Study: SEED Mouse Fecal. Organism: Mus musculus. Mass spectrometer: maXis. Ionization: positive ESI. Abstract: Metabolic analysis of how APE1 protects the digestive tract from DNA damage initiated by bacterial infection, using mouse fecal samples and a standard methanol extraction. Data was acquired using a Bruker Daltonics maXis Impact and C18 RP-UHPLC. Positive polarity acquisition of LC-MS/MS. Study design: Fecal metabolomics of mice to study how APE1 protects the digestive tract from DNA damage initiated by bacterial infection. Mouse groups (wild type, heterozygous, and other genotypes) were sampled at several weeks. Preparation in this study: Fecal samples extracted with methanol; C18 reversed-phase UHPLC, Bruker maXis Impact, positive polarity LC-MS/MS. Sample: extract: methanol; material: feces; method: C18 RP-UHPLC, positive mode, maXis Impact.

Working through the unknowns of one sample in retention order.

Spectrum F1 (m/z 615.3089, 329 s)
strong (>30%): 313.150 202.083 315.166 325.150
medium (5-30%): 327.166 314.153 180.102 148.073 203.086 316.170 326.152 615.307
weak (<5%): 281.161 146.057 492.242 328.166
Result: [M+Na]+ of C33H44N4O6; best candidate, uncertain: Urobilinogen, CCC1=C(C)C(Cc2[nH]c(Cc3[nH]c(CC4NC(=O)C(C)=C4CC)c(C)c3CCC(=O)O)c(CCC(=O)O)c2C)NC1=O. Estimated probability 0.56.
Assigned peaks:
  180.102 C10H14NO2+
  615.307 C33H44N4NaO6+ (precursor)
Candidates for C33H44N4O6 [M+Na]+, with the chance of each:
  0.56 Urobilinogen, CCC1=C(C)C(Cc2[nH]c(Cc3[nH]c(CC4NC(=O)C(C)=C4CC)c(C)c3CCC(=O)O)c(CCC(=O)O)c2C)NC1=O
  0.16 CCC1=C(C)C(Cc2[nH]c(Cc3[nH]c(CC4NC(=O)C(CC)=C4C)c(C)c3CCC(=O)O)c(CCC(=O)O)c2C)NC1=O
  0.28 not listed

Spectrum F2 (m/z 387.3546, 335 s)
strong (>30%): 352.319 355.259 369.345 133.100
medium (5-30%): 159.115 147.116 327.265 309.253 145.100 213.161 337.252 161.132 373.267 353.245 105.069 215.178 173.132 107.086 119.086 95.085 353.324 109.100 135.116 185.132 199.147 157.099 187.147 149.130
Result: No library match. No confident formula. Precursor loses H2O to 369.345, H2O + NH3 to 352.319.

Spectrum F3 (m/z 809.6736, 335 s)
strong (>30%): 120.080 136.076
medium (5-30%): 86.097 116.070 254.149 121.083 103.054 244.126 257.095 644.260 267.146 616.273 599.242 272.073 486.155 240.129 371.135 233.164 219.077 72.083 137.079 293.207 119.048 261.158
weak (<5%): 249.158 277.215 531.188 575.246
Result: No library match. No confident formula. Low-mass fragments fit 116.070 C5H10NO2+, 86.097 C5H12N+.

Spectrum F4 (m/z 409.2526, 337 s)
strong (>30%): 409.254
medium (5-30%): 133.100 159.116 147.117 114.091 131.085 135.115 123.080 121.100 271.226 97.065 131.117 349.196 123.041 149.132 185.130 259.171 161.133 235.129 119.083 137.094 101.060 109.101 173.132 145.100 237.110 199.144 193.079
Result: Tentative composition C23H37O6+. This scan alone may not settle the call. Estimated probability 0.74.
Assigned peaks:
  97.065 C6H9O+
  101.060 C5H9O2+
  109.101 C8H13+
  121.100 C9H13+
  123.080 C8H11O+
  131.085 C10H11+
  133.100 C10H13+
  135.115 C10H15+
  137.094 C9H13O+
  145.100 C11H13+
  147.117 C11H15+
  149.132 C11H17+
  159.116 C12H15+
  161.133 C12H17+
  173.132 C13H17+
  185.130 C14H17+
  237.110 C13H17O4+
  259.171 C17H23O2+
  271.226 C16H31O3+
  349.196 C20H29O5+ loss of C3H8O
  409.254 C23H37O6+ (precursor)
Candidates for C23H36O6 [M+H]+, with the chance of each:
  0.15 Mevinic acid, CCC(C)C(=O)OC1CCC=C2C=CC(C)C(CCC(O)CC(O)CC(=O)O)C21
  0.85 not listed

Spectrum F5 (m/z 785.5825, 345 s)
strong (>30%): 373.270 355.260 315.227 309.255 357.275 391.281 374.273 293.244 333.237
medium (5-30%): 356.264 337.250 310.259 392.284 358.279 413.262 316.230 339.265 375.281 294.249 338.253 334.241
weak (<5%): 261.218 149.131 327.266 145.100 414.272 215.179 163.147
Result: Tentative composition C48H81O8+. Estimated probability 0.54.
Assigned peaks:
  261.218 C18H29O+
  293.244 C19H33O2+
  309.255 C23H33+
  337.250 C24H33O+
  339.265 C24H35O+
  355.260 C24H35O2+
  357.275 C24H37O2+
  373.270 C24H37O3+
  391.281 C24H39O4+

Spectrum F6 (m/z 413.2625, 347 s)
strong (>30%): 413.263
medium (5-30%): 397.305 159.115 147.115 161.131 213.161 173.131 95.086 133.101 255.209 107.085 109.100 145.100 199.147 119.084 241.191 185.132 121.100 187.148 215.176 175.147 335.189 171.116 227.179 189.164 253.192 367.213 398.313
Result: The ion is C24H38NaO4+. Estimated probability 0.97.
Assigned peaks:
  95.086 C7H11+
  107.085 C8H11+
  133.101 C10H13+
  145.100 C11H13+
  171.116 C13H15+
  185.132 C14H17+
  187.148 C14H19+
  189.164 C14H21+
  227.179 C17H23+
  413.263 C24H38NaO4+ (precursor)

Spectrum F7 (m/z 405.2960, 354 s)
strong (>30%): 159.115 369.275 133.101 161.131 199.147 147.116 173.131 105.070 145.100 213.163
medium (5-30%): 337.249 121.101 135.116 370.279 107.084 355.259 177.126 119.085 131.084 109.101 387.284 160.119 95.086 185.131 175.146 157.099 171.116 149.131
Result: [M+H]+ of C25H40O4; probably COC(=O)CCC(C)C1CCC2C3CC(=O)C4CC(O)CCC4(C)C3CCC12C or a near isomer. Estimated probability 0.84.
Assigned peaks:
  95.086 C7H11+
  105.070 C8H9+
  107.084 C8H11+
  109.101 C8H13+
  119.085 C9H11+
  121.101 C9H13+
  131.084 C10H11+
  133.101 C10H13+
  135.116 C10H15+
  145.100 C11H13+
  147.116 C11H15+
  149.131 C11H17+
  157.099 C12H13+
  159.115 C12H15+
  161.131 C12H17+
  171.116 C13H15+
  173.131 C13H17+
  175.146 C13H19+
  177.126 C12H17O+
  185.131 C14H17+
  199.147 C15H19+
  213.163 C16H21+
  337.249 C24H33O+ loss of CH8O3
  355.259 C24H35O2+ loss of CH6O2
  369.275 C25H37O2+ loss of 2 H2O
  387.284 C25H39O3+ loss of H2O
Candidates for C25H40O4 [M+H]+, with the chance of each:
  0.24 COC(=O)CCC(C)C1CCC2C3C(=O)CC4CC(O)CCC4(C)C3CCC12C
  0.08 COC(=O)CCC(C)C1CCC2C3CC(=O)C4CC(O)CCC4(C)C3CCC12C
  0.68 not listed

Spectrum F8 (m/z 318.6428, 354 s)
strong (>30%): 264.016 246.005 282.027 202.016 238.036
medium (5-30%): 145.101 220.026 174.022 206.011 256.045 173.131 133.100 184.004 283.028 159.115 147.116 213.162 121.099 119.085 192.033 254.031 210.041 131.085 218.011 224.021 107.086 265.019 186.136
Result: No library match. No confident formula. Low-mass fragments fit 107.086 C8H11+.

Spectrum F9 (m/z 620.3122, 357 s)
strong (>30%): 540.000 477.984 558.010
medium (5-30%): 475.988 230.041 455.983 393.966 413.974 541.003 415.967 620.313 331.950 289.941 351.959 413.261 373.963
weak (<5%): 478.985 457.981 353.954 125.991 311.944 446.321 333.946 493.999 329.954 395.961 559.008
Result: Tentative composition C34H47NNaO8+. This ion alone may not settle the call. Some main peaks are unassigned, so the spectrum may be mixed.

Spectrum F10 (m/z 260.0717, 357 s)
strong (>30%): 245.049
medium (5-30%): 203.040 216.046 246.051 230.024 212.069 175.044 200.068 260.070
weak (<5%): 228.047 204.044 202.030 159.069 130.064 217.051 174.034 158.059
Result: Ion C14H14NO2S+, likely [M+H]+ of C14H13NO2S; structure open. Estimated probability 0.88.
Assigned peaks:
  200.068 C12H10NO2+ loss of C2H4S
  212.069 C13H10NO2+ loss of CH4S
  216.046 C12H10NOS+ loss of C2H4O
  228.047 C13H10NOS+ loss of CH4O
  230.024 C12H8NO2S+ loss of C2H6

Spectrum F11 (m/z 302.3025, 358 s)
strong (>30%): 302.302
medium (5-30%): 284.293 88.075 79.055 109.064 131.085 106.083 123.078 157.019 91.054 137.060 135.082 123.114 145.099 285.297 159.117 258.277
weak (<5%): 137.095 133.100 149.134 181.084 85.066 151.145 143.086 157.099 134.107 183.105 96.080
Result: Tentative composition C18H40NO2+.

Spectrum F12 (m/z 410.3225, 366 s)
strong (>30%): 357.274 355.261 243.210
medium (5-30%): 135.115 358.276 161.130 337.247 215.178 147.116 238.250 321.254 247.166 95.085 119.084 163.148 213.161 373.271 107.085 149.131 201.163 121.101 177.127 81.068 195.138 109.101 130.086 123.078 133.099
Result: Tentatively Deoxycholic acid, CC(CCC(=O)O)C1CCC2C3CCC4CC(O)CCC4(C)C3CC(O)C12C or a related isomer (C24H40O4, [M+NH4]+). Likely class: Steroids and steroid derivatives. Estimated probability 0.60.
Assigned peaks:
  81.068 C6H9+
  95.085 C7H11+
  107.085 C8H11+
  109.101 C8H13+
  119.084 C9H11+
  121.101 C9H13+
  123.078 C8H11O+
  133.099 C10H13+
  135.115 C10H15+
  147.116 C11H15+
  149.131 C11H17+
  161.130 C12H17+
  163.148 C12H19+
  177.127 C12H17O+
  195.138 C12H19O2+
  201.163 C15H21+
  213.161 C16H21+
  215.178 C16H23+
  238.250 C16H32N+
  321.254 C24H33+ loss of H11NO4
  357.274 C24H37O2+ loss of 2 H2O + NH3
Candidates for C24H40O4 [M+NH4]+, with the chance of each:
  0.07 CC(CCC(=O)O)C1CCC2C3CCC4CC(O)CCC4(C)C3C(O)CC12C
  0.07 Hyodeoxycholic acid, CC(CCC(=O)O)C1CCC2C3CC(O)C4CC(O)CCC4(C)C3CCC12C
  0.06 Deoxycholic acid, CC(CCC(=O)O)C1CCC2C3CCC4CC(O)CCC4(C)C3CC(O)C12C
  0.04 1beta,3alpha-Dihydroxy-5beta-cholan-24-oic Acid, CC(CCC(=O)O)C1CCC2C3CCC4CC(O)CC(O)C4(C)C3CCC12C
  0.76 not listed

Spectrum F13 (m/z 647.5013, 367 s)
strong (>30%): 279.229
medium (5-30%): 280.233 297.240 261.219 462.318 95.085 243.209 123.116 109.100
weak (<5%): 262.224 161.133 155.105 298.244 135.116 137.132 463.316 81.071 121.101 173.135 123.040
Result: Tentative composition C36H71O9+. Estimated probability 0.57.
Assigned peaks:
  95.085 C7H11+
  109.100 C8H13+
  123.116 C9H15+
  155.105 C9H15O2+
  161.133 C12H17+
  243.209 C18H27+
  261.219 C18H29O+
  279.229 C18H31O2+
  297.240 C18H33O3+

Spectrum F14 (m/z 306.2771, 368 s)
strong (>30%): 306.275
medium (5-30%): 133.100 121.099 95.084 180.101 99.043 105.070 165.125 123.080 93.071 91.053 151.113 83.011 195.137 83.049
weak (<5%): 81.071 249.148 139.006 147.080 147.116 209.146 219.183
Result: Tentative composition C20H36NO+. Possibly formed in the source. Estimated probability 0.56.
Assigned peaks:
  81.071 C6H9+
  83.049 C5H7O+
  91.053 C7H7+
  93.071 C7H9+
  95.084 C7H11+
  105.070 C8H9+
  121.099 C9H13+
  123.080 C8H11O+
  133.100 C10H13+
  147.080 C10H11O+
  147.116 C11H15+
  151.113 C10H15O+
  306.275 C20H36NO+ (precursor)

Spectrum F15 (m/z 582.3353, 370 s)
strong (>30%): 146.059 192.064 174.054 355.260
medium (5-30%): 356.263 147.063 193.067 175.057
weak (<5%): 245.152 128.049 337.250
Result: Tentative composition C34H48NO7+. This ion alone may not settle the call. Estimated probability 0.54.
Assigned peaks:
  146.059 C9H8NO+
  174.054 C10H8NO2+
  192.064 C10H10NO3+
  245.152 C16H21O2+
  355.260 C24H35O2+
